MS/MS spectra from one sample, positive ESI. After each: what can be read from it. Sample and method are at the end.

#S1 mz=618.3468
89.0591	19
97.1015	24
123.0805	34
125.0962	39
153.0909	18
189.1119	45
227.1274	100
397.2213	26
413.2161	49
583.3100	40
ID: Tentative composition C30H52NO12+. This ion alone may not settle the call. Observed at 287 s.
Annotated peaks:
  89.0591 C4H9O2+
  97.1015 C7H13+
  123.0805 C8H11O+
  125.0962 C8H13O+
  153.0909 C9H13O2+
  189.1119 C9H17O4+
  227.1274 C12H19O4+
  397.2213 C21H33O7+
  413.2161 C21H33O8+
  583.3100 C30H47O11+ (H2O + NH3 lost)

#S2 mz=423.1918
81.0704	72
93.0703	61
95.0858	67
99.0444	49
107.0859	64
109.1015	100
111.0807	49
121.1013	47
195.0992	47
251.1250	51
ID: Low-mass fragments fit 121.1013 C9H13+, 111.0807 C7H11O+, 109.1015 C8H13+, 107.0859 C8H11+, 99.0444 C5H7O2+, 95.0858 C7H11+, 93.0703 C7H9+, 81.0704 C6H9+. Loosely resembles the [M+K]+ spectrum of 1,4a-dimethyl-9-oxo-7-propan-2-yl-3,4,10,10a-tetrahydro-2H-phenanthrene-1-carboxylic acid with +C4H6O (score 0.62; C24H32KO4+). Observed at 287 s.

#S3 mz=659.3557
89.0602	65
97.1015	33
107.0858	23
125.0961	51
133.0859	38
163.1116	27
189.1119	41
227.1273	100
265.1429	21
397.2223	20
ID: Low-mass fragments fit 125.0961 C8H13O+, 107.0858 C8H11+, 97.1015 C7H13+, 89.0602 C4H9O2+. Ranked ion formulas (unconfirmed): C40H51O8+ 0.33. Observed at 287 s.

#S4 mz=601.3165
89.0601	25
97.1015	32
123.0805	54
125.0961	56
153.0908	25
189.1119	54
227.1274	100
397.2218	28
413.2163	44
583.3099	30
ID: Low-mass fragments fit 123.0805 C8H11O+, 97.1015 C7H13+, 89.0601 C4H9O2+. Observed at 288 s.

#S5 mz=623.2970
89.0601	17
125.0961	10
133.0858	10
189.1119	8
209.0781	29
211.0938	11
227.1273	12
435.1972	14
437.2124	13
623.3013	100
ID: Low-mass fragments fit 125.0961 C8H13O+, 89.0601 C4H9O2+. Observed at 288 s.

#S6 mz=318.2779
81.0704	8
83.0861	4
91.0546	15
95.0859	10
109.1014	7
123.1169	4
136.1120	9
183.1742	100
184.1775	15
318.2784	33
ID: C21H36NO+; most likely C21H36NO as [M]+. No structure assigned. Observed at 288 s.
Ranked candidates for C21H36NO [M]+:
  CCCCCCCCC(=O)CCC[N+](C)(C)Cc1ccccc1 (in silico): 0.13
  not listed: 0.87
Annotated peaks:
  81.0704 C6H9+
  91.0546 C7H7+
  95.0859 C7H11+
  109.1014 C8H13+
  136.1120 C9H14N+
  183.1742 C12H23O+
  318.2784 C21H36NO+ precursor

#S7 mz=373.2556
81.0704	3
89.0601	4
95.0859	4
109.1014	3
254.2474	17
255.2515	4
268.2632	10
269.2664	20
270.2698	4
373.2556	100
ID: The ion is C18H38NaO6+. This ion alone may not settle the call. Observed at 289 s.

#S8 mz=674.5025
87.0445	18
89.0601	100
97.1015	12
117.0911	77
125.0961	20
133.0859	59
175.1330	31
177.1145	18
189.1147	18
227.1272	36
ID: [M+NH4]+ of C33H68O12; probably PPG (11), CC(O)COC(C)COC(C)COC(C)COC(C)COC(C)COC(C)COC(C)COC(C)COC(C)COC(C)CO or a near isomer. Class: Organooxygen compounds. Observed at 289 s.
Ranked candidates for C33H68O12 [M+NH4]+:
  PPG (11), CC(O)COC(C)COC(C)COC(C)COC(C)COC(C)COC(C)COC(C)COC(C)COC(C)COC(C)CO: 0.49
  not listed: 0.51
Annotated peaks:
  87.0445 C4H7O2+
  89.0601 C4H9O2+
  97.1015 C7H13+
  117.0911 C6H13O2+
  125.0961 C8H13O+
  175.1330 C9H19O3+
  177.1145 C11H15NO+•
  189.1147 C12H15NO+•
  227.1272 C12H19O4+

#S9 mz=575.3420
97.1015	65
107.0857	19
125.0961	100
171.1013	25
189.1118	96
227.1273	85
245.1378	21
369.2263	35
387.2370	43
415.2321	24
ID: Tentative composition C29H51O11+. Observed at 289 s.
Annotated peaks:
  97.1015 C7H13+
  107.0857 C8H11+
  125.0961 C8H13O+
  171.1013 C9H15O3+
  189.1118 C9H17O4+
  227.1273 C12H19O4+
  245.1378 C12H21O5+
  369.2263 C20H33O6+
  387.2370 C20H35O7+
  415.2321 C21H35O8+

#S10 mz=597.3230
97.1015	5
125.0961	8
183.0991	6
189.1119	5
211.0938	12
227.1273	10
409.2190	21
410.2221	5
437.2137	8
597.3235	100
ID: Tentative composition C29H50NaO11+. Observed at 289 s.
Annotated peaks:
  97.1015 C7H13+
  125.0961 C8H13O+
  183.0991 C8H16NaO3+
  189.1119 C9H17O4+
  211.0938 C9H16NaO4+
  227.1273 C12H19O4+
  409.2190 C20H34NaO7+
  437.2137 C21H34NaO8+
  597.3235 C29H50NaO11+ precursor

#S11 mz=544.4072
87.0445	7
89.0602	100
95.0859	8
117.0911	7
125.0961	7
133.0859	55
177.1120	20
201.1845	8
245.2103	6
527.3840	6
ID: [M+NH4]+ of C26H54O10; best candidate, uncertain: CCCCCCCCOCCOCCOCCOCCOCCOCCOCCOCCOCCO. Class: Organooxygen compounds. A better scan would help confirm this. Observed at 290 s.
Ranked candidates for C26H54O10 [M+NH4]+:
  CCCCCCCCOCCOCCOCCOCCOCCOCCOCCOCCOCCO: 0.55
  CCCCC(CC)COCCOCCOCCOCCOCCOCCOCCOCCOCCO: 0.03
  not listed: 0.42
Annotated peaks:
  87.0445 C4H7O2+
  89.0602 C4H9O2+
  95.0859 C7H11+
  117.0911 C6H13O2+
  125.0961 C8H13O+
  177.1120 C8H17O4+
  201.1845 C12H25O2+
  245.2103 C14H29O3+

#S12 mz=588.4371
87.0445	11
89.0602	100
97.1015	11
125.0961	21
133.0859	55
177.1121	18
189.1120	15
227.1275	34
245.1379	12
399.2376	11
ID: Low-mass fragments fit 97.1015 C7H13+, 89.0602 C4H9O2+, 87.0445 C4H7O2+. Observed at 290 s.

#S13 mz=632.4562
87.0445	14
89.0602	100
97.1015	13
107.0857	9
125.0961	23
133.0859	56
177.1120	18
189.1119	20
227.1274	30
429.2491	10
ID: [M+NH4]+ of C30H62O12; a weak lead is CCCCCCCCOCCOCCOCCOCCOCCOCCOCCOCCOCCOCCOCCO or something close to it. Class: Organooxygen compounds. Observed at 291 s.
Ranked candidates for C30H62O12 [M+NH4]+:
  CCCCCCCCOCCOCCOCCOCCOCCOCCOCCOCCOCCOCCOCCO: 0.37
  not listed: 0.63
Annotated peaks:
  87.0445 C4H7O2+
  89.0602 C4H9O2+
  97.1015 C7H13+
  107.0857 C8H11+
  125.0961 C8H13O+
  177.1120 C8H17O4+
  189.1119 C9H17O4+
  227.1274 C12H19O4+

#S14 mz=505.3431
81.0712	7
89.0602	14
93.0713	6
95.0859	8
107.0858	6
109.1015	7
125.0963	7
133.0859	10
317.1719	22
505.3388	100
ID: Low-mass fragments fit 125.0963 C8H13O+, 109.1015 C8H13+, 107.0858 C8H11+, 95.0859 C7H11+, 89.0602 C4H9O2+. Observed at 291 s.

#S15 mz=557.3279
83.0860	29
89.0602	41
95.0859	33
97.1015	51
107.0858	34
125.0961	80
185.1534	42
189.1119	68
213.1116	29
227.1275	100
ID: Tentative composition C29H49O10+. This ion alone may not settle the call. Observed at 291 s.
Annotated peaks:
  83.0860 C6H11+
  89.0602 C4H9O2+
  95.0859 C7H11+
  97.1015 C7H13+
  107.0858 C8H11+
  125.0961 C8H13O+
  185.1534 C11H21O2+
  189.1119 C9H17O4+
  213.1116 C11H17O4+
  227.1275 C12H19O4+

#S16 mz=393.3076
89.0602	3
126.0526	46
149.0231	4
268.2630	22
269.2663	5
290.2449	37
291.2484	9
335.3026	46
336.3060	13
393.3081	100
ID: [M+Na]+ of C21H42N2O3; probably Myristamidopropyl betaine, CCCCCCCCCCCCCC(=O)NCCC[N+](C)(C)CC(=O)[O-] or a near isomer. Class: Carboxylic acids and derivatives. Observed at 292 s.
Ranked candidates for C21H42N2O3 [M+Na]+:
  Myristamidopropyl betaine, CCCCCCCCCCCCCC(=O)NCCC[N+](C)(C)CC(=O)[O-]: 0.70
  not listed: 0.30
Annotated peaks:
  126.0526 C4H9NNaO2+
  268.2630 C17H34NO+
  290.2449 C17H33NNaO+
  335.3026 C19H40N2NaO+ (C2H2O2 lost)
  393.3081 C21H42N2NaO3+ precursor

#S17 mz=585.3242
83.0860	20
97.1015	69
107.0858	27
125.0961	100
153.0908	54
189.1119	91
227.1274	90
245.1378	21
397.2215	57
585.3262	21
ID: Tentative composition C30H49O11+. Observed at 292 s.
Annotated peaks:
  83.0860 C6H11+
  97.1015 C7H13+
  107.0858 C8H11+
  125.0961 C8H13O+
  153.0908 C9H13O2+
  189.1119 C9H17O4+
  227.1274 C12H19O4+
  245.1378 C12H21O5+
  397.2215 C21H33O7+
  585.3262 C30H49O11+ precursor

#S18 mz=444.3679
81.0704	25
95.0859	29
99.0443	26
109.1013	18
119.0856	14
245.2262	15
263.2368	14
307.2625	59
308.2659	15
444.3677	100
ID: Low-mass fragments fit 119.0856 C9H11+, 109.1013 C8H13+, 99.0443 C5H7O2+, 95.0859 C7H11+, 81.0704 C6H9+. Ranked ion formulas (unconfirmed): C25H50NO5+ 0.40. Observed at 293 s.

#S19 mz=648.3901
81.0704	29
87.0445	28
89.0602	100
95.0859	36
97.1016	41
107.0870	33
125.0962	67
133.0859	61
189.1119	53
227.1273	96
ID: Low-mass fragments fit 125.0962 C8H13O+, 97.1016 C7H13+, 95.0859 C7H11+, 89.0602 C4H9O2+, 87.0445 C4H7O2+, 81.0704 C6H9+. Observed at 293 s.

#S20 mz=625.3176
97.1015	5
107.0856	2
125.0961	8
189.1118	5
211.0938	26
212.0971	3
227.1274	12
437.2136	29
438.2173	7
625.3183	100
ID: Tentative composition C30H50NaO12+. Observed at 294 s.
Annotated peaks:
  97.1015 C7H13+
  107.0856 C8H11+
  125.0961 C8H13O+
  189.1118 C9H17O4+
  211.0938 C9H16NaO4+
  227.1274 C12H19O4+
  437.2136 C21H34NaO8+
  625.3183 C30H50NaO12+ precursor

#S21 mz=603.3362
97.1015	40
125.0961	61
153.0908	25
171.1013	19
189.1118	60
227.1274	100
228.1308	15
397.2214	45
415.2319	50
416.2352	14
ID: Tentative composition C30H51O12+. Observed at 294 s.
Annotated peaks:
  97.1015 C7H13+
  125.0961 C8H13O+
  153.0908 C9H13O2+
  171.1013 C9H15O3+
  189.1118 C9H17O4+
  227.1274 C12H19O4+
  397.2214 C21H33O7+
  415.2319 C21H35O8+

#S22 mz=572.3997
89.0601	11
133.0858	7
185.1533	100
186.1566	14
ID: [M+NH4]+ of C27H54O11; best candidate, uncertain: CCCCCCCCC(=O)OCCOCCOCCOCCOCCOCCOCCOCCOCCO. Class: Fatty Acyls. Observed at 294 s.
Ranked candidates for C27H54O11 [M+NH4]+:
  CCCCCCCCC(=O)OCCOCCOCCOCCOCCOCCOCCOCCOCCO: 0.62
  not listed: 0.38
Annotated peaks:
  89.0601 C4H9O2+
  185.1533 C11H21O2+

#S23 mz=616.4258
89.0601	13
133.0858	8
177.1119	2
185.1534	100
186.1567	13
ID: [M+NH4]+ of C29H58O12; best candidate, uncertain: CCCCCCCCC(=O)OCCOCCOCCOCCOCCOCCOCCOCCOCCOCCO. Class: Fatty Acyls. Observed at 294 s.
Ranked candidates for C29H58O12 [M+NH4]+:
  CCCCCCCCC(=O)OCCOCCOCCOCCOCCOCCOCCOCCOCCOCCO: 0.64
  not listed: 0.36
Annotated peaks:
  89.0601 C4H9O2+
  185.1534 C11H21O2+

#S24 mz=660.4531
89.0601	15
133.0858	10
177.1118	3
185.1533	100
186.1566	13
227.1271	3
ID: [M+NH4]+ of C31H62O13, probably CCCCCCCCC(=O)OCCOCCOCCOCCOCCOCCOCCOCCOCCOCCOCCO. Class: Fatty Acyls. Observed at 294 s.
Ranked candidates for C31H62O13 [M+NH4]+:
  CCCCCCCCC(=O)OCCOCCOCCOCCOCCOCCOCCOCCOCCOCCOCCO: 0.72
  not listed: 0.28
Annotated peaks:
  89.0601 C4H9O2+ (piece *CCOCCO)
  185.1533 C11H21O2+ (piece *CCOC(=O)CCCCCCCC)

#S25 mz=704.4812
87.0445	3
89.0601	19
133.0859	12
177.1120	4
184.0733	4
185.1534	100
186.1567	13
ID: [M+NH4]+ of C33H66O14; best candidate, uncertain: CCCCCCCCC(=O)OCCOCCOCCOCCOCCOCCOCCOCCOCCOCCOCCOCCO. Class: Fatty Acyls. Observed at 295 s.
Ranked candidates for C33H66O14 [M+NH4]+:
  CCCCCCCCC(=O)OCCOCCOCCOCCOCCOCCOCCOCCOCCOCCOCCOCCO: 0.68
  not listed: 0.32
Annotated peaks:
  89.0601 C4H9O2+
  185.1534 C11H21O2+

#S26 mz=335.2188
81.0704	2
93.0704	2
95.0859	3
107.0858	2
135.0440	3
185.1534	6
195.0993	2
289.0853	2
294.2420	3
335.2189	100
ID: C18H32NaO4+; most likely C18H32O4 as [M+Na]+. No structure assigned. A better scan would help confirm this. Observed at 296 s.
Annotated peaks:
  81.0704 C6H9+
  93.0704 C7H9+
  95.0859 C7H11+
  107.0858 C8H11+
  135.0440 C8H7O2+
  185.1534 C11H21O2+
  195.0993 C9H16NaO3+
  335.2189 C18H32NaO4+ precursor

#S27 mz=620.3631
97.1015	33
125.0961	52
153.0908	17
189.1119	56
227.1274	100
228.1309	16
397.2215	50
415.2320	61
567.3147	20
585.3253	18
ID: Tentative composition C30H54NO12+. Observed at 296 s.
Annotated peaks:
  97.1015 C7H13+
  125.0961 C8H13O+
  153.0908 C9H13O2+
  189.1119 C9H17O4+
  227.1274 C12H19O4+
  397.2215 C21H33O7+
  415.2320 C21H35O8+
  567.3147 C30H47O10+ (2 H2O + NH3 lost)
  585.3253 C30H49O11+ (H2O + NH3 lost)

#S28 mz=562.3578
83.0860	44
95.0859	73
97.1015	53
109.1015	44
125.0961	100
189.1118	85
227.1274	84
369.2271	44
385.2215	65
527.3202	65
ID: Tentative composition C28H52NO10+. Observed at 296 s.
Annotated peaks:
  83.0860 C6H11+
  95.0859 C7H11+
  97.1015 C7H13+
  109.1015 C8H13+
  125.0961 C8H13O+
  189.1118 C9H17O4+
  227.1274 C12H19O4+
  369.2271 C20H33O6+
  385.2215 C20H33O7+
  527.3202 C28H47O9+ (H2O + NH3 lost)

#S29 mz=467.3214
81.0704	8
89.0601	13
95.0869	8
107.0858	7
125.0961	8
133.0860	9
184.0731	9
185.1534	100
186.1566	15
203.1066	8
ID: Tentative composition C23H47O9+. This ion alone may not settle the call. Observed at 297 s.
Annotated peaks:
  81.0704 C6H9+
  89.0601 C4H9O2+
  107.0858 C8H11+
  125.0961 C8H13O+
  185.1534 C11H21O2+
  203.1066 C13H15O2+

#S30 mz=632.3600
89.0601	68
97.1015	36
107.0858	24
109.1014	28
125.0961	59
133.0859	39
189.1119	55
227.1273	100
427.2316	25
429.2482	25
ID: Low-mass fragments fit 125.0961 C8H13O+, 109.1014 C8H13+, 107.0858 C8H11+, 97.1015 C7H13+, 89.0601 C4H9O2+. Ranked ion formulas (unconfirmed): C31H54NO12+ 0.14; C35H54NO7S+ 0.09. Observed at 297 s.

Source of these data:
Source given for the study: environmental samples
MS platform: Q Exactive
Sample metadata: material: surface swab; setting: roommates apartment; extract: 50% ethanol swab
Dataset: MS Human Habitat Group 4
